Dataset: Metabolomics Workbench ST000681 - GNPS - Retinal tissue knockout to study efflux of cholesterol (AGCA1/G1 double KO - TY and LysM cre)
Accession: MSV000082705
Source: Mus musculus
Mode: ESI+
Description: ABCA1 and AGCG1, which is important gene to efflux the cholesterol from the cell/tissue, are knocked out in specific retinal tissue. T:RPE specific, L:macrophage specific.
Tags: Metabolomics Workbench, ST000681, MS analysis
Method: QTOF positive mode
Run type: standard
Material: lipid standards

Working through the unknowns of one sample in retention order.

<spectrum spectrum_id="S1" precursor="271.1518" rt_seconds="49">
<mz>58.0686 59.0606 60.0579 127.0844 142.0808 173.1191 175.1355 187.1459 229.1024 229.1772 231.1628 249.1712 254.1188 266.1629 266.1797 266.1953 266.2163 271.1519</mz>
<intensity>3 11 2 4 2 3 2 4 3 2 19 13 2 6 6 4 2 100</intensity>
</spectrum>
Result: Low-mass fragments fit 59.0606 C2H7N2+.

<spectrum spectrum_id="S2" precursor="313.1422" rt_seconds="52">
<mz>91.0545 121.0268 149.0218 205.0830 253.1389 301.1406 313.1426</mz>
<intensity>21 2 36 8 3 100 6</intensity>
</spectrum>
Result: The ion is C19H21O4+. A better scan would help confirm this.

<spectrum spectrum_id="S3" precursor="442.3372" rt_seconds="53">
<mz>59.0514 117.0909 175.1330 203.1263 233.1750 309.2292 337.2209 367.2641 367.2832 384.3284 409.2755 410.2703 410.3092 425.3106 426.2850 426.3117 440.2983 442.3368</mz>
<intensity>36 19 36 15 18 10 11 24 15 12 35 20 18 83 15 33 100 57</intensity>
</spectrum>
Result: Tentative composition C21H48NO8+. A better scan would help confirm this. Some main peaks are unassigned, so the spectrum may be mixed.

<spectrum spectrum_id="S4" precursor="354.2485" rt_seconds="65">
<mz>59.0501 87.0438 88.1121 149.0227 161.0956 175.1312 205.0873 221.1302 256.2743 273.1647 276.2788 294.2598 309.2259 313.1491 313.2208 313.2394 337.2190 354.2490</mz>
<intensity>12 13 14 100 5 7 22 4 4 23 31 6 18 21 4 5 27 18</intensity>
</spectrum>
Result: Precursor loses CH3NO to 309.2259. Low-mass fragments fit 88.1121 C5H14N+, 87.0438 C4H7O2+.

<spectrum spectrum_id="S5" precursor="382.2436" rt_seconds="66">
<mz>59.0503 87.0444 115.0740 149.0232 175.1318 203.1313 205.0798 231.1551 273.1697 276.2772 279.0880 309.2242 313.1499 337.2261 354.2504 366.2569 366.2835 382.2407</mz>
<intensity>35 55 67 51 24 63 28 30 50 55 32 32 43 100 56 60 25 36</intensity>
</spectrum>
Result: Low-mass fragments fit 87.0444 C4H7O2+.

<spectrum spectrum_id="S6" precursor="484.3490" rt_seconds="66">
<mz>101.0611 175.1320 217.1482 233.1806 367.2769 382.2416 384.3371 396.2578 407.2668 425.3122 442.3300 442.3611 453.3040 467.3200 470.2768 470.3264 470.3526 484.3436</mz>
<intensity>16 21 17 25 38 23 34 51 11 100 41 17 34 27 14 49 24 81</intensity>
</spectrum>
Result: Precursor loses NH3 to 467.3200, CH5N to 453.3040.

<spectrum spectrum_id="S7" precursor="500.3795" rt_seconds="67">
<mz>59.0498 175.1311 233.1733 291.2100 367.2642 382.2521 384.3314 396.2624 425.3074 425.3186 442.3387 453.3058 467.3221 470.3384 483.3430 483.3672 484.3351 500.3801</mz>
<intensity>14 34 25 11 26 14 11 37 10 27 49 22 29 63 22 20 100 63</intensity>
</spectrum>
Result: Tentative composition C24H54NO9+. This spectrum alone may not be enough to confirm it. Some main peaks are unassigned, so the spectrum may be mixed.

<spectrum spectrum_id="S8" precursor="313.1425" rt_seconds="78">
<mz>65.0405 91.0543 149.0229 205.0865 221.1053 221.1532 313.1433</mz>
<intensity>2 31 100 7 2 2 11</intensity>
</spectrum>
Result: [M+H]+ of C19H20O4; probably Benzyl butyl phthalate, CCCCOC(=O)c1ccccc1C(=O)OCc1ccccc1 or a near isomer. Class: Benzene and substituted derivatives.
Ranked candidates for C19H20O4 [M+H]+: Benzyl butyl phthalate, CCCCOC(=O)c1ccccc1C(=O)OCc1ccccc1: 45%; something else: 55%
Peaks: m/z 313.1433 precursor; m/z 205.0865 C12H13O3+; m/z 149.0229 C8H5O3+; m/z 91.0543 C7H7+

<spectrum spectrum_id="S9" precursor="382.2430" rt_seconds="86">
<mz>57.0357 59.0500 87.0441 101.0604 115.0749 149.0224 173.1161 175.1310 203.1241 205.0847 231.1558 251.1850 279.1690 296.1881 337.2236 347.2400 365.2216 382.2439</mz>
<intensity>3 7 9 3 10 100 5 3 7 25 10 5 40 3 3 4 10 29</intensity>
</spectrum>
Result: Low-mass fragments fit 87.0441 C4H7O2+, 59.0500 C3H7O+.

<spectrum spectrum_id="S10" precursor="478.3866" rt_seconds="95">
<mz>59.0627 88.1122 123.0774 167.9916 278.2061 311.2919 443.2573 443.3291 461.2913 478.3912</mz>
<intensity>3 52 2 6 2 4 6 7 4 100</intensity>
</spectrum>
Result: Low-mass fragments fit 88.1122 C5H14N+. Tentative formulas, best first: C29H52NO4+ 0.14.

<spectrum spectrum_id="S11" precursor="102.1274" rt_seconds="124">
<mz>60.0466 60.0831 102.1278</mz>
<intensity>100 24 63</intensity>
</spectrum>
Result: Tentative composition C6H16N+. Some main peaks are unassigned, so the spectrum may be mixed.

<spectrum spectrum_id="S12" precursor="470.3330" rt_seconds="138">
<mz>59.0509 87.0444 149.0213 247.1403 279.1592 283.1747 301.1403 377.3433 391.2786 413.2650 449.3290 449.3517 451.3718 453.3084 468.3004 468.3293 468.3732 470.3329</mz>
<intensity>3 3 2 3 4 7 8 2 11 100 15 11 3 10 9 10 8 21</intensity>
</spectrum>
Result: Not annotated.

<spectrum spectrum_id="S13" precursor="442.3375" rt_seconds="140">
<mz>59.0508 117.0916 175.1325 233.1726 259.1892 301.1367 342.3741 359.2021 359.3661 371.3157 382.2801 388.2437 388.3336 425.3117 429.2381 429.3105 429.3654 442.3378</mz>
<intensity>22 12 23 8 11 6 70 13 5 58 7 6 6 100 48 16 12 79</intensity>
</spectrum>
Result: Tentative composition C21H48NO8+. A better scan would help confirm this. Some main peaks are unassigned, so the spectrum may be mixed.

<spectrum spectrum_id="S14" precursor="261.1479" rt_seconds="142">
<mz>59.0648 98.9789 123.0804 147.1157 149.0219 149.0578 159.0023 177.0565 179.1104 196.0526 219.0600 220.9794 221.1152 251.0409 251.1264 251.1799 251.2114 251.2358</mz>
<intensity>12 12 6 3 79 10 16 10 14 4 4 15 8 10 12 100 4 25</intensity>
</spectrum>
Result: Tentative composition C16H21O3+. Another ion of the same compound would help confirm this. Some main peaks are unassigned, so the spectrum may be mixed.

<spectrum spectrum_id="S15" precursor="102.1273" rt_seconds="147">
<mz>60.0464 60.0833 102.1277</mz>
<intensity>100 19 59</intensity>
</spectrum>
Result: Tentative composition C6H16N+. Some main peaks are unassigned, so the spectrum may be mixed.

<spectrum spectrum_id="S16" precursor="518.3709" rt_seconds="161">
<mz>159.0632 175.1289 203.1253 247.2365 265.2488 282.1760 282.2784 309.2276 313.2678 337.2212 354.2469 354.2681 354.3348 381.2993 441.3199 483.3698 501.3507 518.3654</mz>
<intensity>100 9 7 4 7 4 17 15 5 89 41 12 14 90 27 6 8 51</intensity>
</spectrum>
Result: The ion is C27H52NO8+. A better scan would help confirm this.
Peaks: m/z 518.3654 precursor; m/z 441.3199 C25H45O6+ (loss of C2H7NO2); m/z 381.2993 C23H41O4+; m/z 354.3348 C22H44NO2+; m/z 354.2469 C16H36NO7+; m/z 337.2212 C16H33O7+; m/z 309.2276 C15H33O6+; m/z 282.2784 C18H36NO+

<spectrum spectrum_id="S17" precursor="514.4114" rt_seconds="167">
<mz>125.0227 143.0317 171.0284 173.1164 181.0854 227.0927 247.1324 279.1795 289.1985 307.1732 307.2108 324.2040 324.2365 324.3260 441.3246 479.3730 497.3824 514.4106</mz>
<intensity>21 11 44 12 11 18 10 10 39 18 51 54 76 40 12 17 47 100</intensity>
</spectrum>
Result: Precursor loses NH3 to 497.3824, H2O + NH3 to 479.3730.

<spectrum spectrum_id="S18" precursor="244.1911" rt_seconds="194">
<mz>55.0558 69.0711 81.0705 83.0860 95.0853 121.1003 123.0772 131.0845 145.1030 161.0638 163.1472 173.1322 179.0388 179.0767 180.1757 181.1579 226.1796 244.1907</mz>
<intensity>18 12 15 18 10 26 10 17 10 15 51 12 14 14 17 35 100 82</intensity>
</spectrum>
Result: [M+H]+ of C13H25NO3; a weak lead is N-Undecanoylglycine, CCCCCCCCCCC(=O)NCC(=O)O or something close to it.
Ranked candidates for C13H25NO3 [M+H]+: N-Undecanoylglycine, CCCCCCCCCCC(=O)NCC(=O)O: 52%; something else: 48%
Peaks: m/z 244.1907 precursor; m/z 226.1796 C13H24NO2+ (loss of H2O); m/z 181.1579 C12H21O+ (loss of CH5NO2); m/z 173.1322 C13H17+ (loss of H9NO3); m/z 163.1472 C12H19+ (loss of CH7NO3); m/z 131.0845 C10H11+; m/z 121.1003 C9H13+; m/z 95.0853 C7H11+; m/z 83.0860 C6H11+; m/z 81.0705 C6H9+

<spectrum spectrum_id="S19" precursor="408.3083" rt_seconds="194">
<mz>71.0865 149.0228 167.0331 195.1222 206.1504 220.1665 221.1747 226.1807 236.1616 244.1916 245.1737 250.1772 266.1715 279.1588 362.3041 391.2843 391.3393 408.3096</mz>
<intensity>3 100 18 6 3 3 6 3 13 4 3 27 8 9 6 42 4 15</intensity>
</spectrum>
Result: C24H42NO4+; most likely C24H38O4 as [M+NH4]+. No structure assigned. Class: Benzene and substituted derivatives.
Ranked candidates for C24H38O4 [M+NH4]+: Bis(2-ethylhexyl) terephthalate, CCCCC(CC)COC(=O)c1ccc(C(=O)OCC(CC)CCCC)cc1: 30%; bis(2-ethylhexyl) benzene-1,3-dicarboxylate, CCCCC(CC)COC(=O)c1cccc(C(=O)OCC(CC)CCCC)c1: 9%; dioctyl benzene-1,4-dicarboxylate, CCCCCCCCOC(=O)c1ccc(C(=O)OCCCCCCCC)cc1: 6%; bis(6-methylheptyl) benzene-1,3-dicarboxylate, CC(C)CCCCCOC(=O)c1cccc(C(=O)OCCCCCC(C)C)c1: 4%; dioctyl benzene-1,3-dicarboxylate, CCCCCCCCOC(=O)c1cccc(C(=O)OCCCCCCCC)c1: 4%; something else: 47%
Peaks: m/z 408.3096 precursor; m/z 391.2843 C24H39O4+ (loss of NH3); m/z 362.3041 C23H40NO2+ (loss of CH2O2); m/z 279.1588 C16H23O4+; m/z 221.1747 C11H25O4+; m/z 167.0331 C8H7O4+; m/z 149.0228 C8H5O3+

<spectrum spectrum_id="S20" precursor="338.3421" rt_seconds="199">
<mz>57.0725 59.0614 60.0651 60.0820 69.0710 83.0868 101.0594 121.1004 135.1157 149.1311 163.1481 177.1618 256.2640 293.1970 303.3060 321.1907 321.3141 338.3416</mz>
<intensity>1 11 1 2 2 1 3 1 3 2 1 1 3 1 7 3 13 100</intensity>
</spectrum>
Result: Likely the lipid FA 22:1 amide (C22H43NO, [M+H]+).

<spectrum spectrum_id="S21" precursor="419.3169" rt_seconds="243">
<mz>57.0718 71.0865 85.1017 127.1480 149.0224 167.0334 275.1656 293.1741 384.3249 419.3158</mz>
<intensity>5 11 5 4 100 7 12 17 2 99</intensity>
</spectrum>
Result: [M+H]+ of C26H42O4; probably Diisononyl phthalate, CC(C)CCCCCCOC(=O)c1ccccc1C(=O)OCCCCCCC(C)C or a near isomer. Class: Benzene and substituted derivatives.
Ranked candidates for C26H42O4 [M+H]+: Diisononyl phthalate, CC(C)CCCCCCOC(=O)c1ccccc1C(=O)OCCCCCCC(C)C: 76%; Bis(3,5,5-trimethylhexyl) phthalate, CC(CCOC(=O)c1ccccc1C(=O)OCCC(C)CC(C)(C)C)CC(C)(C)C: 8%; something else: 16%
Peaks: m/z 419.3158 precursor; m/z 293.1741 C17H25O4+; m/z 167.0334 C8H7O4+; m/z 149.0224 C8H5O3+; m/z 127.1480 C9H19+; m/z 85.1017 C6H13+

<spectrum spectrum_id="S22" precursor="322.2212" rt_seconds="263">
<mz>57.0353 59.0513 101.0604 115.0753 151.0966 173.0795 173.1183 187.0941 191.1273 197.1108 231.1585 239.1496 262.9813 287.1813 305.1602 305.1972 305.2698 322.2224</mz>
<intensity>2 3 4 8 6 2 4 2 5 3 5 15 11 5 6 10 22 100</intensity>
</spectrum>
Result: Precursor loses C3H9NO2 to 231.1585. Low-mass fragments fit 101.0604 C5H9O2+.

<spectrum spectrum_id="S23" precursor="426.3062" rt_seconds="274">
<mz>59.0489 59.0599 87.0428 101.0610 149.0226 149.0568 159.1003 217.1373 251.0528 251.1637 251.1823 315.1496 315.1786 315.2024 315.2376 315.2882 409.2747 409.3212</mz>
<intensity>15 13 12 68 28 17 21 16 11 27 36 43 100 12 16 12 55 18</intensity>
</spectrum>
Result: Low-mass fragments fit 59.0599 C2H7N2+, 59.0489 C3H7O+.

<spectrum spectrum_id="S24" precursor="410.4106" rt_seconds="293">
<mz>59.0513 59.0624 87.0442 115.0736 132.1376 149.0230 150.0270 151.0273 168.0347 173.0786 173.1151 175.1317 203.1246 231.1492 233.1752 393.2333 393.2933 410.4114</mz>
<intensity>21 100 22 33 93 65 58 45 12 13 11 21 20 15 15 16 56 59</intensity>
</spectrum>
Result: Low-mass fragments fit 132.1376 C7H18NO+, 87.0442 C4H7O2+.

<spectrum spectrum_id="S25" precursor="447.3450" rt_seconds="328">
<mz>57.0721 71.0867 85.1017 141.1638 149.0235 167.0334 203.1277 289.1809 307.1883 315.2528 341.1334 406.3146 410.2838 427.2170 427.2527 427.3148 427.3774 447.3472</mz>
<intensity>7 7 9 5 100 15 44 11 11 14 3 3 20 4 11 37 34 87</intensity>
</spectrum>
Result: C28H47O4+; most likely C28H46O4 as [M+H]+. No structure assigned.
Ranked candidates for C28H46O4 [M+H]+: CC(CC(=O)OCC(C)(C)C)C1CCC2C3C(O)CC4CC(=O)CCC4(C)C3CCC12C: 9%; bis(2-propylheptyl) benzene-1,2-dicarboxylate, CCCCCC(CCC)COC(=O)c1ccccc1C(=O)OCC(CCC)CCCCC: 5%; Didecyl phthalate, CCCCCCCCCCOC(=O)c1ccccc1C(=O)OCCCCCCCCCC: 4%; something else: 82%
Peaks: m/z 447.3472 precursor; m/z 315.2528 C18H35O4+; m/z 307.1883 C18H27O4+; m/z 289.1809 C18H25O3+; m/z 203.1277 C10H19O4+; m/z 167.0334 C8H7O4+; m/z 149.0235 C8H5O3+; m/z 141.1638 C10H21+; m/z 85.1017 C6H13+
